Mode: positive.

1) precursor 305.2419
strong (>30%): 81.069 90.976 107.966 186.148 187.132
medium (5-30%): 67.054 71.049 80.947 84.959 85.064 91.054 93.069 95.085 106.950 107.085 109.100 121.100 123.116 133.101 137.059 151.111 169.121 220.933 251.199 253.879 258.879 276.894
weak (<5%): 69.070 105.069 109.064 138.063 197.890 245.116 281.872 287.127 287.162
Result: Fragments with one fitting formula: 95.085 C7H11+, 93.069 C7H9+, 91.054 C7H7+, 85.064 C5H9O+, 81.069 C6H9+, 71.049 C4H7O+, 67.054 C5H7+. Formula: undetermined. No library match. Observed at 5.8 min.

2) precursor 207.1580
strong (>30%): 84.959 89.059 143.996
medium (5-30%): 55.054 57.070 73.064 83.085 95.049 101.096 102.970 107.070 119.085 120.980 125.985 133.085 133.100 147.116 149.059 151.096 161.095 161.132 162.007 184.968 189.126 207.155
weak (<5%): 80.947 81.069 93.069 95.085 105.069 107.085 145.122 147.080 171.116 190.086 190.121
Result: Ion formula C10H23O4+; adduct and structure open. This scan alone may not settle the call. Observed at 6.1 min.

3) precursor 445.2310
strong (>30%): 137.059 [C8H9O2+] 246.111 [C14H16NO3+] 247.095 [C14H15O4+]
medium (5-30%): 80.947 89.059 187.075 [C12H11O2+] 201.090 [C13H13O2+] 264.122 [C14H18NO4+]
weak (<5%): 58.960 82.944 90.976 107.966
Result: Tentative composition C24H33N2O6+. Observed at 5.9 min.

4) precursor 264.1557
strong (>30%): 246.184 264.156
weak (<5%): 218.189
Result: Ion formula C13H23NNaO3+; adduct and structure open. Another ion of the same compound would help confirm this. Observed at 5.7 min.

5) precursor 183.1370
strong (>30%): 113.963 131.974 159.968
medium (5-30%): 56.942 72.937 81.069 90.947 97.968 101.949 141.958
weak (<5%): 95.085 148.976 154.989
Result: Ion C11H19O2+, likely [M+H]+ of C11H18O2; structure open. Much of the strong signal is not assigned to this ion. Observed at 6.0 min.

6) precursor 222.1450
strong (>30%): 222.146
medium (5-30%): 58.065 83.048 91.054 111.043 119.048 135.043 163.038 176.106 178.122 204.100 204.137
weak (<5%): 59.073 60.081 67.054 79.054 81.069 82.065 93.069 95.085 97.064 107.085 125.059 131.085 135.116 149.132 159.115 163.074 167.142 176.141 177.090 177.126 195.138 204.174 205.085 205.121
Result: Ion formula C11H21NNaO2+; adduct and structure open. Another ion of the same compound would help confirm this. Observed at 6.1 min.

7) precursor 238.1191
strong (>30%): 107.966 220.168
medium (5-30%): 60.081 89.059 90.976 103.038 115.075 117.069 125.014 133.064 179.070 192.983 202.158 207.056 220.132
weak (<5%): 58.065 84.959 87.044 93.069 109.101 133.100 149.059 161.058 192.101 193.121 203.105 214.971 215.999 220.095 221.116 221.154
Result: Fragments with one fitting formula: 117.069 C9H9+, 115.075 C6H11O2+, 103.038 C4H7O3+, 89.059 C4H9O2+, 60.081 C3H10N+. Formula: undetermined. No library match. Observed at 6.0 min.

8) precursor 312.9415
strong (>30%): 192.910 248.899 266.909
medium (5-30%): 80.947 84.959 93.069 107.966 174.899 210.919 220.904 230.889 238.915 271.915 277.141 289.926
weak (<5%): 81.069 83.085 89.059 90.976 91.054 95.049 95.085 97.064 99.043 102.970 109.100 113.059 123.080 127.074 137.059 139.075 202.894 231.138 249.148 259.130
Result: Likely inorganic or metal-containing ion. Observed at 5.7 min.

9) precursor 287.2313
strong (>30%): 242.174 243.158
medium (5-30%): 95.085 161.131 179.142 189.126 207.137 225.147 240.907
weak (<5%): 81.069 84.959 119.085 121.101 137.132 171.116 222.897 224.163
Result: Tentative composition C15H31N2O3+. Another ion of the same compound would help confirm this. Much of the strong signal is not assigned to this ion. Observed at 6.0 min.

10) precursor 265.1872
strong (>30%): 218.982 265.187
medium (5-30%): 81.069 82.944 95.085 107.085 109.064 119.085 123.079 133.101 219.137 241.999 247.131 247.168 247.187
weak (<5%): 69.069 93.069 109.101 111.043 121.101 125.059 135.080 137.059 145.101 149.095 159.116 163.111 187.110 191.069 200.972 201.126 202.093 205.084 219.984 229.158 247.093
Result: Fragments with one fitting formula: 109.101 C8H13+, 95.085 C7H11+, 81.069 C6H9+, 69.069 C5H9+. Formula: undetermined. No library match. Observed at 5.9 min.

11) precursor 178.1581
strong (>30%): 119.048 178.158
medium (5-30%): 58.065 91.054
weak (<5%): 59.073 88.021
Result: Tentative composition C12H20N+. Observed at 5.9 min.

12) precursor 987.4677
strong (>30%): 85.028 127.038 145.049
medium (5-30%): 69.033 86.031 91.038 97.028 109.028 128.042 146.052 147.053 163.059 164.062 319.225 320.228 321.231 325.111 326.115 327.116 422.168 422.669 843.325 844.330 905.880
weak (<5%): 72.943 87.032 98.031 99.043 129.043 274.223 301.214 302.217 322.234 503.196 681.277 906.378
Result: Fragments with one fitting formula: 163.059 C6H11O5+, 145.049 C6H9O4+, 127.038 C6H7O3+, 109.028 C6H5O2+, 97.028 C5H5O2+, 91.038 C3H7O3+, 85.028 C4H5O2+, 69.033 C4H5O+. Possible markers: 163.059 (hexose oxonium). Formula: undetermined. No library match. Observed at 6.2 min.

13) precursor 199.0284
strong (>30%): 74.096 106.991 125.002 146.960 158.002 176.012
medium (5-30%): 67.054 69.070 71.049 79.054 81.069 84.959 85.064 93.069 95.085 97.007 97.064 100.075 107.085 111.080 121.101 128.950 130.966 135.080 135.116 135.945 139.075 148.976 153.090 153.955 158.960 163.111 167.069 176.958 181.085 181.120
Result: Fragments with one fitting formula: 79.054 C6H7+, 71.049 C4H7O+, 67.054 C5H7+. Formula: undetermined. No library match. Observed at 5.7 min.

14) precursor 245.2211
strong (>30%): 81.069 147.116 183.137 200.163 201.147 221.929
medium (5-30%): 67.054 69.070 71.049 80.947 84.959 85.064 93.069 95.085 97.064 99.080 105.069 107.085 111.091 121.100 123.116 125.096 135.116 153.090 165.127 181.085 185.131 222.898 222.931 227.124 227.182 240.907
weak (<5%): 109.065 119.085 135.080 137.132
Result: Precursor loses C2H7N to 200.163. Fragments with one fitting formula: 99.080 C6H11O+, 85.064 C5H9O+, 71.049 C4H7O+, 69.070 C5H9+. Formula: undetermined. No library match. Observed at 6.0 min.

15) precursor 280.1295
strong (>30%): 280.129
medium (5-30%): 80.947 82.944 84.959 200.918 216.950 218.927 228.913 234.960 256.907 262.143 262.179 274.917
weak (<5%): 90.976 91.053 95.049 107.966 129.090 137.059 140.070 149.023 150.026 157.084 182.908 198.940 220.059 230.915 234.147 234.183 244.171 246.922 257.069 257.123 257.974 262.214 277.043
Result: Ion formula C13H23KNO3+; adduct and structure open. Another ion of the same compound would help confirm this. Observed at 6.0 min.

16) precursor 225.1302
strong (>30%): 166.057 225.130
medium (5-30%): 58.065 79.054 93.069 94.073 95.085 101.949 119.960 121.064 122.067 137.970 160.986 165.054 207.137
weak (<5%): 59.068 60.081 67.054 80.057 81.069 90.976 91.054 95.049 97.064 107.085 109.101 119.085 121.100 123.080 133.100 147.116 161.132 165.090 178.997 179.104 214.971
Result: Ion formula C12H18NO3+; adduct and structure open. The selected precursor is its M+1 isotope peak. Observed at 6.0 min.

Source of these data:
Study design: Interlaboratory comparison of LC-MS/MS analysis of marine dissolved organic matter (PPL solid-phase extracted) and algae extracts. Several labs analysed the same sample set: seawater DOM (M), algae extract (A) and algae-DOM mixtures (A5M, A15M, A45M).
This injection: method: laboratory 30; run type: pooled QC
Data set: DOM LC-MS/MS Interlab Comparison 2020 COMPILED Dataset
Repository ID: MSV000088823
